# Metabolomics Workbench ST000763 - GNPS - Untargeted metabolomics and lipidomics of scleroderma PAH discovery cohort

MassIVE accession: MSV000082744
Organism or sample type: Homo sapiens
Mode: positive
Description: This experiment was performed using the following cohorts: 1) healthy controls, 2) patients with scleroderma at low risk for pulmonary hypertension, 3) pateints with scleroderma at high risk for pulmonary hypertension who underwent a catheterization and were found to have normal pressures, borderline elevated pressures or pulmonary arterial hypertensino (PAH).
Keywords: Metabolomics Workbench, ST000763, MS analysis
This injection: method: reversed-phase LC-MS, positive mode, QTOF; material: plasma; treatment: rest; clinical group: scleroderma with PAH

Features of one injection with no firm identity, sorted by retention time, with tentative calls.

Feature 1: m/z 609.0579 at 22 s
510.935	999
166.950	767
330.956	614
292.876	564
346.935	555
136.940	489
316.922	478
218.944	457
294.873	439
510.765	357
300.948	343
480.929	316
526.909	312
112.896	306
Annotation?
Likely inorganic or metal-containing ion. Estimated probability 0.80.

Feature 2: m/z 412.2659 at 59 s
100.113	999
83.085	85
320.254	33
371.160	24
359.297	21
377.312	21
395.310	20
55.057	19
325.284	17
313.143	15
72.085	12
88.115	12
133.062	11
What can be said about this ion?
Fragments with one fitting formula: 100.113 C6H14N+, 83.085 C6H11+.

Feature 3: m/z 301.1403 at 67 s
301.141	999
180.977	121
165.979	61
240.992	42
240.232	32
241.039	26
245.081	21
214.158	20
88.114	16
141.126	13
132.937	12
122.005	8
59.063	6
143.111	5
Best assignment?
Tentative composition C16H22NaO4+.

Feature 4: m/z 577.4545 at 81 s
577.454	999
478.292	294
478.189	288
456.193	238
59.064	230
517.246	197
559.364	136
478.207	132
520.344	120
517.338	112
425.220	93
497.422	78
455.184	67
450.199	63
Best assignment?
Unassigned.

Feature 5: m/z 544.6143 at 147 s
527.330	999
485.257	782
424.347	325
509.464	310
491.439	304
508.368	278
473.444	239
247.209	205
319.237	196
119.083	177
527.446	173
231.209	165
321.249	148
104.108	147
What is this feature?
Fragments with one fitting formula: 104.108 C5H14NO+.

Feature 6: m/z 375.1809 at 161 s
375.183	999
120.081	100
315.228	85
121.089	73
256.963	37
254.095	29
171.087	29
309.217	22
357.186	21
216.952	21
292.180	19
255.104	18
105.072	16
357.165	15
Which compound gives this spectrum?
Tentative composition C22H23N4O2+.

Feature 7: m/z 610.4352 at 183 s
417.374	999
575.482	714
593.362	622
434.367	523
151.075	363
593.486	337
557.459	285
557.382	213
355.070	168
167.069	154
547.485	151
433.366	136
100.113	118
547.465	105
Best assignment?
Composition C34H60NO8+; not identified further. A better scan would help confirm this.

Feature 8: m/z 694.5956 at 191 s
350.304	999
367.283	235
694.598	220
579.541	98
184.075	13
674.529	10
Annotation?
Formula candidates: C42H80NO6+ 0.25.

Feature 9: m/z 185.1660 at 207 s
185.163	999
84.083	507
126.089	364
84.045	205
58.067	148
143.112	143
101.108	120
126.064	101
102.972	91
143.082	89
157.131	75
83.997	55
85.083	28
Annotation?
Fragments with one fitting formula: 101.108 C5H13N2+, 84.045 C4H6NO+.

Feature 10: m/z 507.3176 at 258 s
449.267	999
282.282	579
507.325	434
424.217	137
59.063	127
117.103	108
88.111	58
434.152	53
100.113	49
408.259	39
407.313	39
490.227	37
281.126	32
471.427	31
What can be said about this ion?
Fragments with one fitting formula: 117.103 C5H13N2O+, 88.111 C5H14N+.

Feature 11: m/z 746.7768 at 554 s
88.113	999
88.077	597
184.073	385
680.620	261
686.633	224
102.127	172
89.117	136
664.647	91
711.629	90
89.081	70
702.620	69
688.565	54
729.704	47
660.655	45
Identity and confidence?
Fragments with one fitting formula: 102.127 C6H16N+, 88.113 C5H14N+, 88.077 C4H10NO+.

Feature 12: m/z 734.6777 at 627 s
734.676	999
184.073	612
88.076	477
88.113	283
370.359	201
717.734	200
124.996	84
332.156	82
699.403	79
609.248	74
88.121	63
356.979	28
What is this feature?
Fragments with one fitting formula: 88.113 C5H14N+, 88.076 C4H10NO+.

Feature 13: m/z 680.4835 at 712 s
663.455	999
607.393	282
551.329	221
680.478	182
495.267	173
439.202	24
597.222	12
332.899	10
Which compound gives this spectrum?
Likely Tris(2,4-di-tert-butylphenyl)phosphate, CC(C)(C)c1ccc(OP(=O)(Oc2ccc(C(C)(C)C)cc2C(C)(C)C)Oc2ccc(C(C)(C)C)cc2C(C)(C)C)c(C(C)(C)C)c1 (C42H63O4P, [M+NH4]+). Likely class: Organic phosphoric acids and derivatives. Estimated probability 0.73.
Peak assignments: m/z 495.267 C30H40O4P+; m/z 551.329 C34H48O4P+; m/z 607.393 C38H56O4P+ (C4H11N lost); m/z 663.455 C42H64O4P+ (NH3 lost); m/z 680.478 C42H67NO4P+ precursor
Ranked candidates for C42H63O4P [M+NH4]+: Tris(2,4-di-tert-butylphenyl)phosphate, CC(C)(C)c1ccc(OP(=O)(Oc2ccc(C(C)(C)C)cc2C(C)(C)C)Oc2ccc(C(C)(C)C)cc2C(C)(C)C)c(C(C)(C)C)c1 (73%); tris(3,5-ditert-butylphenyl) phosphate, CC(C)(C)c1cc(OP(=O)(Oc2cc(C(C)(C)C)cc(C(C)(C)C)c2)Oc2cc(C(C)(C)C)cc(C(C)(C)C)c2)cc(C(C)(C)C)c1 (4%); something else (23%)

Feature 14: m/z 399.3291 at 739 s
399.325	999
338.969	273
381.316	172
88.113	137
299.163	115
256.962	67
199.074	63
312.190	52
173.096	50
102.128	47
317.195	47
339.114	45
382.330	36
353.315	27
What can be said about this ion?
Fragments with one fitting formula: 102.128 C6H16N+, 88.113 C5H14N+.

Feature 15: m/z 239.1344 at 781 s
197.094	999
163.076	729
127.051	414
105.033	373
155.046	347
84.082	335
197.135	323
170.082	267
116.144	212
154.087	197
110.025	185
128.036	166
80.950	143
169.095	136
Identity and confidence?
Fragments with one fitting formula: 84.082 C5H10N+.

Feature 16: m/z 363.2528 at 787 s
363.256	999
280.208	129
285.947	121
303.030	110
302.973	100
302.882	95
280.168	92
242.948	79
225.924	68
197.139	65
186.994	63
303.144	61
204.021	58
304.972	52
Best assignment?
Not annotated.

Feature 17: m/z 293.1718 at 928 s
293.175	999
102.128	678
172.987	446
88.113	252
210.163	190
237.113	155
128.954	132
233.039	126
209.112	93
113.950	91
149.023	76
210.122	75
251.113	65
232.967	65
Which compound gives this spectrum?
Fragments with one fitting formula: 102.128 C6H16N+, 88.113 C5H14N+.

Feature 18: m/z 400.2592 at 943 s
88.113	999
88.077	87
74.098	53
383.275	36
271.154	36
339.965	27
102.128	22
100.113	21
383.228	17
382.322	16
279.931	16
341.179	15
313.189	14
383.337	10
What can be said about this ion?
Fragments with one fitting formula: 88.113 C5H14N+. Formula candidates: C23H34N3O3+ 0.09.
